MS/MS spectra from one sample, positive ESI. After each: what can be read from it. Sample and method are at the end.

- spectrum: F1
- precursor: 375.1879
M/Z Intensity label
84.045 69 C4H6NO+
102.056 44 C4H8NO2+
139.050 36
141.102 34 C7H13N2O+
157.060 42 C6H9N2O3+
166.086 63 C9H12NO2+
181.060 100 C8H9N2O3+
183.113 60 C9H15N2O2+
187.106 36
199.071 62 C8H11N2O4+
209.056 33
212.091 60 C8H12N4O3+•
226.082 47 C9H12N3O4+
294.145 100 C14H20N3O4+ loss of CH7NO3
[M+H]+ of C15H26N4O7; a weak lead is Glu-Asn-Leu, CC(C)CC(NC(=O)C(CC(N)=O)NC(=O)C(N)CCC(=O)O)C(=O)O or something close to it. Confidence 0.51. RT 0.9 min.
Chance of each structure for C15H26N4O7 [M+H]+: 0.21 Glu-Asn-Leu, CC(C)CC(NC(=O)C(CC(N)=O)NC(=O)C(N)CCC(=O)O)C(=O)O | 0.07 Glu-Asn-Ile, CCC(C)C(NC(=O)C(CC(N)=O)NC(=O)C(N)CCC(=O)O)C(=O)O | 0.72 something else

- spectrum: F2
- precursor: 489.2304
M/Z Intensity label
102.055 31 C4H8NO2+
157.062 38 C6H9N2O3+
166.086 24 C9H12NO2+
181.061 28 C8H9N2O3+
187.108 25 C8H15N2O3+
199.072 52 C8H11N2O4+
212.091 45
216.098 100 C8H14N3O4+
226.081 49
227.066 32 C9H11N2O5+
229.118 42
244.093 93 C9H14N3O5+
246.144 33
359.120 45 C13H19N4O8+
[M+H]+ of C19H32N6O9; a weak lead is CCC(C)C(NC(=O)C(CC(N)=O)NC(=O)C(CCC(=O)O)NC(=O)C(N)CC(N)=O)C(=O)O or something close to it. Confidence 0.52. RT 1.0 min.
Chance of each structure for C19H32N6O9 [M+H]+: 0.25 CCC(C)C(NC(=O)C(CC(N)=O)NC(=O)C(CCC(=O)O)NC(=O)C(N)CC(N)=O)C(=O)O | 0.08 CC(C)CC(NC(=O)C(CC(N)=O)NC(=O)C(CCC(=O)O)NC(=O)C(N)CC(N)=O)C(=O)O (in silico) | 0.67 something else

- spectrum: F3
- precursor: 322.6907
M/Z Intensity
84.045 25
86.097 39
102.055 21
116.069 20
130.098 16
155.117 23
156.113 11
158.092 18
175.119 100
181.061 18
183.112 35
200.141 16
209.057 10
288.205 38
By mass alone: 102.055 C4H8NO2+, 86.097 C5H12N+, 84.045 C4H6NO+. Often a marker: 86.097 (leucine or isoleucine immonium), 84.045 (glutamate or glutamine fragment); isomers are possible. RT 2.9 min.

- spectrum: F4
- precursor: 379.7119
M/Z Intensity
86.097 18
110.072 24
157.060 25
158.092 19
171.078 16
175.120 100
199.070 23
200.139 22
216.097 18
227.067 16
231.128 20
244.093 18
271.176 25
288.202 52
By mass alone: 158.092 C6H12N3O2+, 86.097 C5H12N+. Often a marker: 86.097 (leucine or isoleucine immonium); isomers are possible. RT 3.0 min.

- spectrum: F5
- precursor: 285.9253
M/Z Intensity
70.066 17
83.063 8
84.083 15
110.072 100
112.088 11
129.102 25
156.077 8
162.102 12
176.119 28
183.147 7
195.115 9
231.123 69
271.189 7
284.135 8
By mass alone: 70.066 C4H8N+. Often a marker: 70.066 (proline immonium); isomers are possible. RT 3.1 min.

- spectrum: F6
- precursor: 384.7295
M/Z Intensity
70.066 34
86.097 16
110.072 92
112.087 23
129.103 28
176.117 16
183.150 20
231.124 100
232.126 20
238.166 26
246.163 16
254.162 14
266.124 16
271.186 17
By mass alone: 86.097 C5H12N+, 70.066 C4H8N+. Often a marker: 86.097 (leucine or isoleucine immonium), 70.066 (proline immonium); isomers are possible. RT 3.1 min.

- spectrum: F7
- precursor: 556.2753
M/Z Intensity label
70.066 8 C4H8N+
120.081 60
129.103 11
133.061 13 C4H9N2O3+
136.076 100 C8H10NO+
137.077 12
199.108 10 C9H15N2O3+
216.098 11 C8H14N3O4+
240.134 9 C11H18N3O3+
283.144 44 C17H19N2O2+
321.186 11 C22H25O2+
355.196 14 C25H25NO+•
401.206 15 C17H29N4O7+
442.228 9
Likely formula C28H37N5O7 ([M+H]+, ion C28H38N5O7+). Confidence 0.79. RT 3.1 min.

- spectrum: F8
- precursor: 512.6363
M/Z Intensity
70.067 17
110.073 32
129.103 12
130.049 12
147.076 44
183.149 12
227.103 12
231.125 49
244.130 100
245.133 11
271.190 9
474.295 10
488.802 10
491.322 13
By mass alone: 147.076 C5H11N2O3+. RT 3.2 min.

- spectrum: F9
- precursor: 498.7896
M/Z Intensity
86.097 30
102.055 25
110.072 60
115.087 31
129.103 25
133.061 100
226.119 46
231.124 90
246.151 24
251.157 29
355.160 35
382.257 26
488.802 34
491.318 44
By mass alone: 115.087 C5H11N2O+, 110.072 C5H8N3+, 102.055 C4H8NO2+, 86.097 C5H12N+. Often a marker: 110.072 (histidine immonium), 86.097 (leucine or isoleucine immonium); isomers are possible. RT 3.2 min.

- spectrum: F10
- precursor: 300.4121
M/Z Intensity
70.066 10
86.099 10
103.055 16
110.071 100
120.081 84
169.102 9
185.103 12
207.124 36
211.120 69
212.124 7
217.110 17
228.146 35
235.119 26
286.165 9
Not annotated. RT 3.2 min.

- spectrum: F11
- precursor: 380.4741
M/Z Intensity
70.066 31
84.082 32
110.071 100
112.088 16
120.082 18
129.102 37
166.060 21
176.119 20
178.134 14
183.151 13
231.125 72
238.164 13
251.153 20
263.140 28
By mass alone: 110.071 C5H8N3+. Often a marker: 110.071 (histidine immonium); isomers are possible. RT 3.2 min.

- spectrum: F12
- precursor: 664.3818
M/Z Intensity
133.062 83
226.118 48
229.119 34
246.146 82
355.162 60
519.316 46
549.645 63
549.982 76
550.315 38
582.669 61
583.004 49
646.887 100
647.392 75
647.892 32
Not annotated. RT 3.2 min.

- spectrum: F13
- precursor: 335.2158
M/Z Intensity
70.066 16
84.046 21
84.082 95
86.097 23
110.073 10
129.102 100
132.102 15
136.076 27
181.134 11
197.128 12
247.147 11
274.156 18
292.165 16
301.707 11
By mass alone: 136.076 C8H10NO+, 132.102 C6H14NO2+, 86.097 C5H12N+, 84.082 C5H10N+. Often a marker: 136.076 (tyrosine immonium), 86.097 (leucine or isoleucine immonium), 84.082 (lysine or pipecolate immonium); isomers are possible. RT 3.2 min.

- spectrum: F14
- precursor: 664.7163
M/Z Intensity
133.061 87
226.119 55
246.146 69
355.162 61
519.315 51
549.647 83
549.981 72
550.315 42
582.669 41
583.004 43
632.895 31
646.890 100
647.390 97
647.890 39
Not annotated. RT 3.2 min.

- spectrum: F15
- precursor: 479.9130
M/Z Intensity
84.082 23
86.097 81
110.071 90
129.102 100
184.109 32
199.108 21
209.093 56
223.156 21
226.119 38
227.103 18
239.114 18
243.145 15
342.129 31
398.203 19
By mass alone: 110.071 C5H8N3+, 86.097 C5H12N+. Often a marker: 110.071 (histidine immonium), 86.097 (leucine or isoleucine immonium); isomers are possible. RT 3.3 min.

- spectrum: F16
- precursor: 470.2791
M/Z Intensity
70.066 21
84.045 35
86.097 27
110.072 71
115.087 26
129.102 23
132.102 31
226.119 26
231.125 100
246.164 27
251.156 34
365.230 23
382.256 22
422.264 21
By mass alone: 132.102 C6H14NO2+, 115.087 C5H11N2O+, 86.097 C5H12N+, 84.045 C4H6NO+. Often a marker: 86.097 (leucine or isoleucine immonium), 84.045 (glutamate or glutamine fragment); isomers are possible. RT 3.3 min.

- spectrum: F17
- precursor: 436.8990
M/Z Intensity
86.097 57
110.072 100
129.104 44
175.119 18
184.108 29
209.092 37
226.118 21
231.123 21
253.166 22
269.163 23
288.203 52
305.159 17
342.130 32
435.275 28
By mass alone: 86.097 C5H12N+. Often a marker: 86.097 (leucine or isoleucine immonium); isomers are possible. RT 3.3 min.

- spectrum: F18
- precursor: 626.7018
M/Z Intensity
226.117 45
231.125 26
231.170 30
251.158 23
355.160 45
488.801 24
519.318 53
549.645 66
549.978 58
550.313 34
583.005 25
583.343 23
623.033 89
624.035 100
Unknown. RT 3.3 min.

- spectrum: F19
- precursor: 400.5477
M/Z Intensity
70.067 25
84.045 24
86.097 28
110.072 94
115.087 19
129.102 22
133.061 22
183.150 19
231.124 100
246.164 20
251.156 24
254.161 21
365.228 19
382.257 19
By mass alone: 115.087 C5H11N2O+, 86.097 C5H12N+, 84.045 C4H6NO+. Often a marker: 86.097 (leucine or isoleucine immonium), 84.045 (glutamate or glutamine fragment); isomers are possible. RT 3.3 min.

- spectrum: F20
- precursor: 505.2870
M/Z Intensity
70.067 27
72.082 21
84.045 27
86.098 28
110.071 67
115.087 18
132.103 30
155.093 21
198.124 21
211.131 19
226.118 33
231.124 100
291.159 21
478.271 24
By mass alone: 155.093 C6H11N4O+, 132.103 C6H14NO2+, 115.087 C5H11N2O+, 110.071 C5H8N3+, 84.045 C4H6NO+. Often a marker: 110.071 (histidine immonium), 84.045 (glutamate or glutamine fragment); isomers are possible. RT 3.4 min.

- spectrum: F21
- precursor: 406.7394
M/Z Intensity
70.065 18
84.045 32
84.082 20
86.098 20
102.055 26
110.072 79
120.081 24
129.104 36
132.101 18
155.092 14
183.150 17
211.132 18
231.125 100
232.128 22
By mass alone: 155.092 C6H11N4O+, 102.055 C4H8NO2+, 86.098 C5H12N+, 84.045 C4H6NO+, 70.065 C4H8N+. Often a marker: 86.098 (leucine or isoleucine immonium), 84.045 (glutamate or glutamine fragment), 70.065 (proline immonium); isomers are possible. RT 3.4 min.

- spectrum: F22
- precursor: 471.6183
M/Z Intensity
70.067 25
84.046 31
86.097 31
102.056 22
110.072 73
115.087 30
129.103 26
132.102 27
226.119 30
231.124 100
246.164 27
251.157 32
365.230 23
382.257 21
By mass alone: 115.087 C5H11N2O+, 102.056 C4H8NO2+, 86.097 C5H12N+. Often a marker: 86.097 (leucine or isoleucine immonium); isomers are possible. RT 3.4 min.

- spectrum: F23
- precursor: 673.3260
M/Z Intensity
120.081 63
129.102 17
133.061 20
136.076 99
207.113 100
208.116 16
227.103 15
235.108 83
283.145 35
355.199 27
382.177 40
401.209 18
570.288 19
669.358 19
Not annotated. RT 3.5 min.

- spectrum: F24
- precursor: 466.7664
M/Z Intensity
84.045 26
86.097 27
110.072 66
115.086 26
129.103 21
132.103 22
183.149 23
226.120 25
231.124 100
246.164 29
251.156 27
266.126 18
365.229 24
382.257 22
By mass alone: 132.103 C6H14NO2+, 115.086 C5H11N2O+, 86.097 C5H12N+, 84.045 C4H6NO+. Often a marker: 86.097 (leucine or isoleucine immonium), 84.045 (glutamate or glutamine fragment); isomers are possible. RT 3.6 min.

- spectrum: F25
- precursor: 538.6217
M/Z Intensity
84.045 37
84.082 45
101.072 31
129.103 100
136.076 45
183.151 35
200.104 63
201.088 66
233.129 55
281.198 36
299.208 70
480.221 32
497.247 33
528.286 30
By mass alone: 84.045 C4H6NO+. Often a marker: 84.045 (glutamate or glutamine fragment); isomers are possible. RT 3.6 min.

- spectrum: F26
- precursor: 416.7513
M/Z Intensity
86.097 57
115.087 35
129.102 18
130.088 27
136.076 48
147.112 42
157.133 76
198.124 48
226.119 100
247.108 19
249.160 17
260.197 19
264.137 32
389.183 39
By mass alone: 147.112 C6H15N2O2+, 136.076 C8H10NO+, 115.087 C5H11N2O+, 86.097 C5H12N+. Often a marker: 136.076 (tyrosine immonium), 86.097 (leucine or isoleucine immonium); isomers are possible. RT 3.6 min.

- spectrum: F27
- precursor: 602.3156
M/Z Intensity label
87.056 8 C3H7N2O+
199.072 12 C8H11N2O4+
200.140 37 C9H18N3O2+
216.099 39 C8H14N3O4+
226.083 21 C9H12N3O4+
227.067 11
228.135 17 C10H18N3O3+
244.093 100 C9H14N3O5+
245.096 11
324.083 10
341.110 15 C13H17N4O7+
358.136 75 C13H20N5O7+
359.135 13 C16H23O9+
471.220 18 C19H31N6O8+
[M+H]+ of C25H43N7O10; a weak lead is CC(C)CC(NC(=O)C(CC(C)C)NC(=O)C(CC(N)=O)NC(=O)C(CCC(=O)O)NC(=O)C(N)CC(N)=O)C(=O)O or something close to it. Confidence 0.52. RT 3.6 min.
Chance of each structure for C25H43N7O10 [M+H]+: 0.18 CC(C)CC(NC(=O)C(CC(C)C)NC(=O)C(CC(N)=O)NC(=O)C(CCC(=O)O)NC(=O)C(N)CC(N)=O)C(=O)O | 0.03 CCC(C)C(NC(=O)C(CC(N)=O)NC(=O)C(CCC(=O)O)NC(=O)C(N)CC(N)=O)C(=O)NC(CC(C)C)C(=O)O (in silico) | 0.79 something else

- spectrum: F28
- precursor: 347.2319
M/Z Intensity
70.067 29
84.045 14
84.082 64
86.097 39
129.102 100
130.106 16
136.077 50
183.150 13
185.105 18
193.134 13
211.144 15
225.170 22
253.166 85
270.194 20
By mass alone: 136.077 C8H10NO+, 86.097 C5H12N+, 84.082 C5H10N+, 84.045 C4H6NO+. Often a marker: 136.077 (tyrosine immonium), 86.097 (leucine or isoleucine immonium), 84.082 (lysine or pipecolate immonium); isomers are possible. RT 3.6 min.

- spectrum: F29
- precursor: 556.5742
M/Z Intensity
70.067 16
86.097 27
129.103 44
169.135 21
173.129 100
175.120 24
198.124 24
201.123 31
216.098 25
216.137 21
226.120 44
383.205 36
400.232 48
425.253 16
By mass alone: 86.097 C5H12N+. Often a marker: 86.097 (leucine or isoleucine immonium); isomers are possible. RT 3.6 min.

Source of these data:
Source given for the study: food metagenome
Acquired on: maXis
Study design: Food and beverage samples from Italy, including plants, insects, dairy and processed foods, were profiled by untargeted LC-MS/MS after ethanol-water extraction. The design is a survey of many food types, with no treatment groups.
Run details: method: C18 reverse phase, positive ESI, maXis Impact HD; food source: complex; extract: ethanol-water (19:1); material: squaqquerello cheese
Dataset: GFOP - Food - Italy - Italy plate2
Keywords: food, Italy
